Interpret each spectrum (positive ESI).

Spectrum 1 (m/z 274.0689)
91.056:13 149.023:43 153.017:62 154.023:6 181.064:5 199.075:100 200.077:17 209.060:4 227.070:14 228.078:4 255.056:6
Tentative composition C14H12NO5+. Retention 14.5 min.
Peak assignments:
- 91.056 = C7H7+
- 149.023 = C8H5O3+
- 153.017 = C7H5O4+
- 181.064 = C13H9O+ loss of CH3NO4
- 199.075 = C13H11O2+ loss of CHNO3

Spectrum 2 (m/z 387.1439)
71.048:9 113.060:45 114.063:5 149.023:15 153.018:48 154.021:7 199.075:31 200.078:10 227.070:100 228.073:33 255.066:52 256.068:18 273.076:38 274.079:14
Ion C21H23O7+, likely [M+H]+ of C21H22O7; structure open. A better scan would help confirm this. Retention 13.8 min.
Peak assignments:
- 71.048 = C4H7O+
- 113.060 = C6H9O2+
- 149.023 = C8H5O3+
- 153.018 = C7H5O4+
- 199.075 = C13H11O2+
- 227.070 = C14H11O3+
- 255.066 = C15H11O4+
- 273.076 = C15H13O5+

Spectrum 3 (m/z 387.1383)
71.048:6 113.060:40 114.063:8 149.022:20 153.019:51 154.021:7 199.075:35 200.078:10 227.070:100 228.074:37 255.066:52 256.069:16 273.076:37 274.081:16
Tentative composition C21H23O7+. A better scan would help confirm this. Retention 13.8 min.
Peak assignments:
- 71.048 = C4H7O+
- 113.060 = C6H9O2+
- 149.022 = C8H5O3+
- 153.019 = C7H5O4+
- 199.075 = C13H11O2+
- 227.070 = C14H11O3+
- 255.066 = C15H11O4+
- 273.076 = C15H13O5+

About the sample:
Species: Eremophila annosocaulis
MS platform: micrOTOF-Q II
Material: leaf extract
Phylogenetic clade: h12
Setting: eremean
Dataset: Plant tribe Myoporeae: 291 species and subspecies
